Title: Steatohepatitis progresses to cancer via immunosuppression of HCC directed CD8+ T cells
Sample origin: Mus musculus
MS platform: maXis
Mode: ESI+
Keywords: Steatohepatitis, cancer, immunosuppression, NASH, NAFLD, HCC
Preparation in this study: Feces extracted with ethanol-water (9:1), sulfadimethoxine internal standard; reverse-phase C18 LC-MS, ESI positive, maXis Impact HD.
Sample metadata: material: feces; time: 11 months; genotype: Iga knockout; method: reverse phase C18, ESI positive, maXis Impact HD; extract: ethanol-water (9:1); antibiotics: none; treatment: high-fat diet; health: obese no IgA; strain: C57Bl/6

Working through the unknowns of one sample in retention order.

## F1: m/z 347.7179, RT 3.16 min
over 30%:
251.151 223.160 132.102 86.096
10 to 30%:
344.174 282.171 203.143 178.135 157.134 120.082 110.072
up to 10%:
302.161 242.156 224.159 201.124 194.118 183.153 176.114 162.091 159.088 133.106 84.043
By mass alone: 120.082 C8H10N+, 86.096 C5H12N+. Possible markers: 86.096 (leucine or isoleucine immonium).

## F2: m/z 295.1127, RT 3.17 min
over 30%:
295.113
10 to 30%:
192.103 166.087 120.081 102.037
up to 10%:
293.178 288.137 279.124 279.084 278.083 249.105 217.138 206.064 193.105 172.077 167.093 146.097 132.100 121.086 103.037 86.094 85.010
Ion C14H19N2O3S+, likely [M+H]+ of C14H18N2O3S; structure open. Likely class: Carboxylic acids and derivatives. (p = 0.88).
Peaks: 102.037 = C4H8NS+; 120.081 = C8H10N+; 146.097 = C10H12N+; 166.087 = C9H12NO2+; 192.103 = C11H14NO2+; 206.064 = C11H12NOS+ (C3H7NO2 lost); 249.105 = C13H17N2OS+ (CH2O2 lost); 295.113 = precursor
Structure candidates for C14H18N2O3S [M+H]+, most likely first: CC1NC(C(=O)NC(Cc2ccccc2)C(=O)O)CS1, p=0.20; none of these, p=0.80

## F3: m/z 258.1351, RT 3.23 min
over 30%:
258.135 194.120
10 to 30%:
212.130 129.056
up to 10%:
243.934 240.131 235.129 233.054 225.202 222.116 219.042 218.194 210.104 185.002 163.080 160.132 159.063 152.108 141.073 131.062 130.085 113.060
Ion formula probably C12H20NO5+. A better scan would help confirm this.

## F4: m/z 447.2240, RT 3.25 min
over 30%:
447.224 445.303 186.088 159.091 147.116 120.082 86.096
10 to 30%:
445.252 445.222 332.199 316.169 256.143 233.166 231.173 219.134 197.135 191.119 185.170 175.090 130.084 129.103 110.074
By mass alone: 129.103 C6H13N2O+, 120.082 C8H10N+, 86.096 C5H12N+. Possible markers: 120.082 (phenylalanine immonium), 86.096 (leucine or isoleucine immonium).

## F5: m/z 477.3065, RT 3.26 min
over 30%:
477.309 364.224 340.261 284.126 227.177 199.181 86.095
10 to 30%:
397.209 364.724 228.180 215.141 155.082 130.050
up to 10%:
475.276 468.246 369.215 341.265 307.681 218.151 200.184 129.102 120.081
By mass alone: 130.050 C5H8NO3+, 120.081 C8H10N+.

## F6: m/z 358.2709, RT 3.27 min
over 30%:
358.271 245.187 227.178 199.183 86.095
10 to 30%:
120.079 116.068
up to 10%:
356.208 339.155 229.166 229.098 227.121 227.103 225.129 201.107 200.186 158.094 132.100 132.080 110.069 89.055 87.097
Composition C18H36N3O4+; not identified further. A better scan would help confirm this.

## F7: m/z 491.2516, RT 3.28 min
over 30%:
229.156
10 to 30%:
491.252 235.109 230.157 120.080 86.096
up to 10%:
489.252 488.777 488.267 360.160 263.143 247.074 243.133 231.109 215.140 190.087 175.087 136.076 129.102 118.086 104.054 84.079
Ion C24H35N4O7+, likely [M+H]+ of C24H34N4O7; structure open. (p = 0.87).
Peaks: 86.096 = C5H12N+; 120.080 = C8H10N+; 136.076 = C8H10NO+; 190.087 = C11H12NO2+; 229.156 = C11H21N2O3+; 235.109 = C12H15N2O3+; 360.160 = C23H22NO3+; 491.252 = precursor
Structure candidates for C24H34N4O7 [M+H]+, most likely first: CCC(C)C(NC(=O)C1CCCN1C(=O)C(Cc1ccccc1)NC(=O)C(N)CC(=O)O)C(=O)O (in silico), p=0.12; CC(C)CC(NC(=O)C1CCCN1C(=O)C(Cc1ccccc1)NC(=O)C(N)CC(=O)O)C(=O)O (in silico), p=0.03; none of these, p=0.85

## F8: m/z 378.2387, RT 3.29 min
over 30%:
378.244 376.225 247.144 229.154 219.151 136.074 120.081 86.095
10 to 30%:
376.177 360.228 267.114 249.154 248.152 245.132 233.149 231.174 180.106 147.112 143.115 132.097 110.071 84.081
Tentatively Phe-Val-Ile, CCC(C)C(NC(=O)C(NC(=O)C(N)Cc1ccccc1)C(C)C)C(=O)O or a related isomer (C20H31N3O4, [M+H]+). A better scan would help confirm this. (p = 0.50).
Peaks: 84.081 = C5H10N+; 110.071 = C5H8N3+; 120.081 = C8H10N+; 147.112 = C6H15N2O2+; 229.154 = C11H21N2O3+; 231.174 = C16H23O+; 233.149 = C10H21N2O4+; 245.132 = C19H17+; 247.144 = C14H19N2O2+; 248.152 = C14H20N2O2+•; 360.228 = C20H30N3O3+ (H2O lost)
Structure candidates for C20H31N3O4 [M+H]+, most likely first: Phe-Val-Ile, CCC(C)C(NC(=O)C(NC(=O)C(N)Cc1ccccc1)C(C)C)C(=O)O, p=0.22; Phe-Val-Leu, CC(C)CC(NC(=O)C(NC(=O)C(N)Cc1ccccc1)C(C)C)C(=O)O, p=0.04; Phe-Ile-Val, CCC(C)C(NC(=O)C(N)Cc1ccccc1)C(=O)NC(C(=O)O)C(C)C, p=0.04; none of these, p=0.70

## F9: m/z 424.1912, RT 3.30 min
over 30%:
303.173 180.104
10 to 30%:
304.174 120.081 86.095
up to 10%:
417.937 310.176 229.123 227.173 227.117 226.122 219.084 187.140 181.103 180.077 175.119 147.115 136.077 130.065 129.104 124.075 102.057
By mass alone: 136.077 C8H10NO+, 130.065 C9H8N+, 120.081 C8H10N+. Possible markers: 120.081 (phenylalanine immonium).

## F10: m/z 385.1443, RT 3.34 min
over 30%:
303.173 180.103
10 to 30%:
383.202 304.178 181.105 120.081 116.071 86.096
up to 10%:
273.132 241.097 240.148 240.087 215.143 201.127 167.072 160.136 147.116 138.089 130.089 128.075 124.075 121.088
By mass alone: 120.081 C8H10N+, 116.071 C5H10NO2+, 86.096 C5H12N+. Possible markers: 86.096 (leucine or isoleucine immonium).

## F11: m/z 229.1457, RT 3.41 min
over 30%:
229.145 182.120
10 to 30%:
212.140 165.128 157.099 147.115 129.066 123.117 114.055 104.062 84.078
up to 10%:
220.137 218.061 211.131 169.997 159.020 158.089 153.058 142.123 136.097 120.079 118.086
Mass differences fit CH2O2 + H2O to 165.128. By mass alone: 165.128 C11H17O+, 123.117 C9H15+.

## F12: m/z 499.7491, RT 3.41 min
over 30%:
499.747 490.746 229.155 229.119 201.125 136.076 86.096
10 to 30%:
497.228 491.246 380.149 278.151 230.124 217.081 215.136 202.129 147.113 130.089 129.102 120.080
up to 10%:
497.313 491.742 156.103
By mass alone: 156.103 C8H14NO2+, 86.096 C5H12N+. Possible markers: 86.096 (leucine or isoleucine immonium).

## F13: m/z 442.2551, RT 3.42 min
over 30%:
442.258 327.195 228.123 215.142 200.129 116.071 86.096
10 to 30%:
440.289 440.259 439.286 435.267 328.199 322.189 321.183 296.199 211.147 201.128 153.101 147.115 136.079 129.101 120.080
Tentatively COC(=O)CCC(=O)NC(CC(C)C)C(=O)NC(C(=O)N1CCCC1C(=O)O)C(C)C or a related isomer (C21H35N3O7, [M+H]+). Likely class: Carboxylic acids and derivatives. (p = 0.51).
Peaks: 86.096 = C5H12N+; 116.071 = C5H10NO2+; 200.129 = C10H18NO3+; 201.128 = C14H17O+; 211.147 = C16H19+; 228.123 = C11H18NO4+; 321.183 = C17H25N2O4+; 322.189 = C17H26N2O4+•; 327.195 = C19H25N3O2+•; 442.258 = precursor
Structure candidates for C21H35N3O7 [M+H]+, most likely first: COC(=O)CCC(=O)NC(CC(C)C)C(=O)NC(C(=O)N1CCCC1C(=O)O)C(C)C, p=0.11; CC(C)CC(NC(=O)CCCC(=O)O)C(=O)NC(C(=O)N1CCCC1C(=O)O)C(C)C (in silico), p=0.03; none of these, p=0.86

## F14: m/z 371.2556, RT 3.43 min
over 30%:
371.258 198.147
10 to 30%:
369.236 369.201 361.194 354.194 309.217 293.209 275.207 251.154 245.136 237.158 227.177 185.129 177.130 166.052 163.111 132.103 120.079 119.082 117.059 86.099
Unassigned.

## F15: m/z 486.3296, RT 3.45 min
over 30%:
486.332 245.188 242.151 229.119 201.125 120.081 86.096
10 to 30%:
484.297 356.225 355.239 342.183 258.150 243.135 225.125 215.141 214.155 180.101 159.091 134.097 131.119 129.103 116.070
Ion formula probably C23H44N5O6+. (p = 0.57).
Peaks: 86.096 = C5H12N+; 116.070 = C5H10NO2+; 120.081 = C8H10N+; 129.103 = C6H13N2O+; 134.097 = C9H12N+; 180.101 = C8H12N4O+•; 201.125 = C9H17N2O3+; 214.155 = C10H20N3O2+; 215.141 = C13H17N3+•; 225.125 = C14H15N3+•; 229.119 = C10H17N2O4+; 242.151 = C11H20N3O3+; 243.135 = C11H19N2O4+; 245.188 = C12H25N2O3+; 258.150 = C16H20NO2+; 355.239 = C22H31N2O2+; 486.332 = precursor

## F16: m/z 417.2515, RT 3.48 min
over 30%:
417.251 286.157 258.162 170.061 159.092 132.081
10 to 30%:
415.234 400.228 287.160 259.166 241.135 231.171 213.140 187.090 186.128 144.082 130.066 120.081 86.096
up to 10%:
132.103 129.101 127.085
Tentatively CCC(C)C(NC(=O)C(NC(=O)C(N)Cc1c[nH]c2ccccc12)C(C)C)C(=O)O or a related isomer (C22H32N4O4, [M+H]+). (p = 0.52).
Peaks: 86.096 = C5H12N+; 120.081 = C8H10N+; 132.081 = C9H10N+; 132.103 = C6H14NO2+; 159.092 = C10H11N2+; 170.061 = C11H8NO+; 186.128 = C13H16N+; 213.140 = C14H17N2+; 231.171 = C11H23N2O3+; 241.135 = C15H17N2O+; 417.251 = precursor
Structure candidates for C22H32N4O4 [M+H]+, most likely first: CC(C)CC(NC(=O)C(NC(=O)C(N)Cc1c[nH]c2ccccc12)C(C)C)C(=O)O, p=0.14; CCC(C)C(NC(=O)C(NC(=O)C(N)Cc1c[nH]c2ccccc12)C(C)C)C(=O)O, p=0.10; none of these, p=0.76

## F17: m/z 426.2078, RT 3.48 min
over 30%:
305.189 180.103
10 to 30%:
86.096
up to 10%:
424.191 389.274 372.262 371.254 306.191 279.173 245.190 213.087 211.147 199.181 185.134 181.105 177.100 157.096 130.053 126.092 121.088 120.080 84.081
By mass alone: 126.092 C7H12NO+, 86.096 C5H12N+. Ranked ion formulas (unconfirmed): C20H32N3O5S+ (83% of fragment height).

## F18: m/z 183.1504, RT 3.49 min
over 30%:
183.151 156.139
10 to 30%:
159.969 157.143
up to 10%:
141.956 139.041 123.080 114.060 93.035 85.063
Ion C10H19N2O+, likely [M+H]+ of C10H18N2O; structure open. A better scan would help confirm this. (p = 0.90).
Peaks: 156.139 = C9H18NO+ (HCN lost); 183.151 = precursor

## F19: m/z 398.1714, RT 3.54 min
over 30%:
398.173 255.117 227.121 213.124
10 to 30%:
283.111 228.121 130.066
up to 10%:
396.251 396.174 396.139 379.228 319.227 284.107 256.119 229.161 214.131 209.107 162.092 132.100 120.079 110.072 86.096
Ion C21H24N3O5+, likely [M+H]+ of C21H23N3O5; structure open. (p = 0.81).
Peaks: 86.096 = C5H12N+; 130.066 = C9H8N+; 209.107 = C14H13N2+; 213.124 = C10H17N2O3+; 255.117 = C20H15+; 283.111 = C19H13N3+•; 284.107 = C20H14NO+; 398.173 = precursor
Structure candidates for C21H23N3O5 [M+H]+, most likely first: O=C(Cc1c[nH]c2ccccc12)C(=O)N1CCCC1C(=O)N1CCCC1C(=O)O (in silico), p=0.21; none of these, p=0.79

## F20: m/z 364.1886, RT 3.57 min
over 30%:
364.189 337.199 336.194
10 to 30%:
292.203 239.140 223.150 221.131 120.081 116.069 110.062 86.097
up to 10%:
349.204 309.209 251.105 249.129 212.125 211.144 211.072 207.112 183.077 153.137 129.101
Ion formula probably C18H26N3O5+. A better scan would help confirm this. (p = 0.88).
Peaks: 86.097 = C5H12N+; 120.081 = C8H10N+; 183.077 = C8H11N2O3+; 207.112 = C11H15N2O2+; 211.072 = C9H11N2O4+; 211.144 = C11H19N2O2+; 212.125 = C6H18N3O5+; 239.140 = C12H19N2O3+; 251.105 = C12H15N2O4+; 292.203 = C16H26N3O2+ (C2O3 lost); 336.194 = C17H26N3O4+ (CO lost); 364.189 = precursor

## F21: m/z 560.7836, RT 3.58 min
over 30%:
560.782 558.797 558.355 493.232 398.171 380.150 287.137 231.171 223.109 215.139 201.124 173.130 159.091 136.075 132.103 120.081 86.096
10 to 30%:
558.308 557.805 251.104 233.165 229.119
By mass alone: 159.091 C10H11N2+, 132.103 C6H14NO2+, 120.081 C8H10N+, 86.096 C5H12N+. Possible markers: 159.091 (tryptophan immonium), 120.081 (phenylalanine immonium).

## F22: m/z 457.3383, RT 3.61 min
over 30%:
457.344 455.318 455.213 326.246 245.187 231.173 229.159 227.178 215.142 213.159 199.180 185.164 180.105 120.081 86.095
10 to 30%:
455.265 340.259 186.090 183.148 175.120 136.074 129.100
By mass alone: 120.081 C8H10N+. Possible markers: 120.081 (phenylalanine immonium).
